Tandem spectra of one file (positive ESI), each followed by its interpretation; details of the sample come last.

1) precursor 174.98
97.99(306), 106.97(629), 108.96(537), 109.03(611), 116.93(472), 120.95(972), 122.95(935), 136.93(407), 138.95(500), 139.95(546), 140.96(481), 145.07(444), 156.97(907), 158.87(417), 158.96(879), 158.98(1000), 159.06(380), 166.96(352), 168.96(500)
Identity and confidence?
Likely inorganic or metal-containing ion. A better scan would help confirm this. RT = 4.9 min

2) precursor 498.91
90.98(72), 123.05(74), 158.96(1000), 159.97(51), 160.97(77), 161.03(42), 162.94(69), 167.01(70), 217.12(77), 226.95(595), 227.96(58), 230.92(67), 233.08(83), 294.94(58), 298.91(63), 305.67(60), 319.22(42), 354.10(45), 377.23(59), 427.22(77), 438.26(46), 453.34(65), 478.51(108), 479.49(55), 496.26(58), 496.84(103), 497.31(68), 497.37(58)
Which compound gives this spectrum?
Likely inorganic or metal-containing ion. A better scan would help confirm this. RT = 10.3 min

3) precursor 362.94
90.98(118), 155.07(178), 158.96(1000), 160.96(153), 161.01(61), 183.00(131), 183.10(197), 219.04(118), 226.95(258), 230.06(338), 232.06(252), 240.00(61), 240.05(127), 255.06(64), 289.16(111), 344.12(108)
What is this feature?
Likely inorganic or metal-containing ion. A better scan would help confirm this. RT = 12.0 min

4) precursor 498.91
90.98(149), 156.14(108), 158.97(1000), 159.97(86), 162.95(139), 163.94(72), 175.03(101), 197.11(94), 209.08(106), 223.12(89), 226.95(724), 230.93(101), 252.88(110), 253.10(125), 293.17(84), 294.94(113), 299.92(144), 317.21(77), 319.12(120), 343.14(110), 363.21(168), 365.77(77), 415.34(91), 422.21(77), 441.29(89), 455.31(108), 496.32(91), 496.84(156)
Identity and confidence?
Likely inorganic or metal-containing ion. A better scan would help confirm this. RT = 9.8 min

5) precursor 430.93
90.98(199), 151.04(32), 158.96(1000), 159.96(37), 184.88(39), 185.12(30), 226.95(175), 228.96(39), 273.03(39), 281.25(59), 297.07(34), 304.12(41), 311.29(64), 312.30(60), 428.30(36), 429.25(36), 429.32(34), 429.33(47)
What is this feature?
Likely inorganic or metal-containing ion. RT = 10.6 min

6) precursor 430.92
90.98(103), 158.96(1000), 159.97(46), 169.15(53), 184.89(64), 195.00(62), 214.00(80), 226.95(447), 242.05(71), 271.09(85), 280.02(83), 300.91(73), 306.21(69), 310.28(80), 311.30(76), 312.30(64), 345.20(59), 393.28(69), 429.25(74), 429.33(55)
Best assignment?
Likely inorganic or metal-containing ion. RT = 9.5 min

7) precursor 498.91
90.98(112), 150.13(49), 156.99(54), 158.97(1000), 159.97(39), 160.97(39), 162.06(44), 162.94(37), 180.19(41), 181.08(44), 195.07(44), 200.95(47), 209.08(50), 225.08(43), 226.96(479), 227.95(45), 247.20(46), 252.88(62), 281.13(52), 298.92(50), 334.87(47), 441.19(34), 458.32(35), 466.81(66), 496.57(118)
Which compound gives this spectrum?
Likely inorganic or metal-containing ion. A better scan would help confirm this. RT = 10.8 min

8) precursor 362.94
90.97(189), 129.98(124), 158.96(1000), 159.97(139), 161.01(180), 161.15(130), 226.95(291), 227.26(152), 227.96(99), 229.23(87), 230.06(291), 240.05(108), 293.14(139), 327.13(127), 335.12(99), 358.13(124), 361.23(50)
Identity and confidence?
Likely inorganic or metal-containing ion. RT = 11.4 min

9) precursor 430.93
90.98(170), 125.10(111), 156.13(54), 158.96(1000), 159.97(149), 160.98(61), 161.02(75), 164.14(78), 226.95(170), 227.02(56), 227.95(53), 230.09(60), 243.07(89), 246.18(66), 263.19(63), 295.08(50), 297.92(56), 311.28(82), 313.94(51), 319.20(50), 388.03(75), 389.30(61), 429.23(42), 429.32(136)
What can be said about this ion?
Likely inorganic or metal-containing ion. RT = 11.1 min

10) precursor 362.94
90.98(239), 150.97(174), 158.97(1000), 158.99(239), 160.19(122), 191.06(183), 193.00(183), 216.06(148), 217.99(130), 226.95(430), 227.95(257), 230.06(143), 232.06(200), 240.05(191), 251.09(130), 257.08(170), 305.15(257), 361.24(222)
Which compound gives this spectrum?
Likely inorganic or metal-containing ion. A better scan would help confirm this. RT = 10.3 min

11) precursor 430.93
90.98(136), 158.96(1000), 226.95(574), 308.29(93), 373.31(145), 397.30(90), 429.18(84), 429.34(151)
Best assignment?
Likely inorganic or metal-containing ion. RT = 8.9 min

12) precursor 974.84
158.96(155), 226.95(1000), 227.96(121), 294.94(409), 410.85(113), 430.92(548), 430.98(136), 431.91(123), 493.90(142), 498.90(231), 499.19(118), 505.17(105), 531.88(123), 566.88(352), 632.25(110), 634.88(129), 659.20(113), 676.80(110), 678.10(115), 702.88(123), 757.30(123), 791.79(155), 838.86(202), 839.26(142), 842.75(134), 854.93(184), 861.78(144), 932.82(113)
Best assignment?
Tentative composition C60H112NO8+. RT = 10.0 min

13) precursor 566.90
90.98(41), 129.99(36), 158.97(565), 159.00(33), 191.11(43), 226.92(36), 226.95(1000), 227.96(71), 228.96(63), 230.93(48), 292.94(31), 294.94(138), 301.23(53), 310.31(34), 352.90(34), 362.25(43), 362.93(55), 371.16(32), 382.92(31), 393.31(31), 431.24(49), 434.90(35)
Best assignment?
Likely inorganic or metal-containing ion. RT = 12.1 min

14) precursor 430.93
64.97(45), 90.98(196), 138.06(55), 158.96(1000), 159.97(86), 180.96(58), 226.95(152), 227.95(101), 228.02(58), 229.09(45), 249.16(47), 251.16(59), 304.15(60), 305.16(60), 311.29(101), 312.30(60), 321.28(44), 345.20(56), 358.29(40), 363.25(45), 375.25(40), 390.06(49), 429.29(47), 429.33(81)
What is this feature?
Likely inorganic or metal-containing ion. RT = 12.2 min

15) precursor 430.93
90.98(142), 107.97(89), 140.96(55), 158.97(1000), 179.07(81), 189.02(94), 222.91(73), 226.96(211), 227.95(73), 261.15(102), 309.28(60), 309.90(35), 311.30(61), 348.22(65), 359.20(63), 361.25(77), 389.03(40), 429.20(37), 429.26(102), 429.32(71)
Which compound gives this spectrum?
Likely inorganic or metal-containing ion. RT = 10.0 min

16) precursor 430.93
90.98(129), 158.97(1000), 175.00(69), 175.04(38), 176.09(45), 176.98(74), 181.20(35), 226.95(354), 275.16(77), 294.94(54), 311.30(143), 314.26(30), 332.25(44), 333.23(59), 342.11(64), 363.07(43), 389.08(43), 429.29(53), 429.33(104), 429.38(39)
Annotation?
Likely inorganic or metal-containing ion. RT = 11.7 min

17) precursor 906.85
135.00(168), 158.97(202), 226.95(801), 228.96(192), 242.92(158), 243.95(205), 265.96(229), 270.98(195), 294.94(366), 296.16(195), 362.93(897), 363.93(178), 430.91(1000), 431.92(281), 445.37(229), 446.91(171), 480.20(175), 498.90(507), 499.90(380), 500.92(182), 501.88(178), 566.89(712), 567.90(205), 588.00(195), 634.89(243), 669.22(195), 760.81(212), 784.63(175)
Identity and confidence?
Tentative composition C57H112NO6+. RT = 10.6 min

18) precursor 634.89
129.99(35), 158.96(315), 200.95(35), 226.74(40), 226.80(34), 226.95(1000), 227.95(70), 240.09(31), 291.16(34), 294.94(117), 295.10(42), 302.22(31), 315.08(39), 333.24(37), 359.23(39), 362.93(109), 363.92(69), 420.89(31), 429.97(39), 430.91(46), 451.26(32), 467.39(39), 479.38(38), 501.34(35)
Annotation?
Likely inorganic or metal-containing ion. RT = 11.3 min

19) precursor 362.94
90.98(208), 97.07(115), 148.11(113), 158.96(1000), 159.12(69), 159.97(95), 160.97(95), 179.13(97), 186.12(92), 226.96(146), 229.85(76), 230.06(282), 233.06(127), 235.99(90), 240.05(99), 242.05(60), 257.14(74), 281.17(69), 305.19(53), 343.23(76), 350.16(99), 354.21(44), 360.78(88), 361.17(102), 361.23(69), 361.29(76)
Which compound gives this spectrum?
Likely inorganic or metal-containing ion. A better scan would help confirm this. RT = 10.9 min

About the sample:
Organism or sample type: Acropora yongei
Acquired on: maXis
Study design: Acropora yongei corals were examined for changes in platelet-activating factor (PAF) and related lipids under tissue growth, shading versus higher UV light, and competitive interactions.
Material: coral tissue extract
Extract: 70% methanol
Method: C18 UPLC, positive ESI, maXis Q-TOF
Project: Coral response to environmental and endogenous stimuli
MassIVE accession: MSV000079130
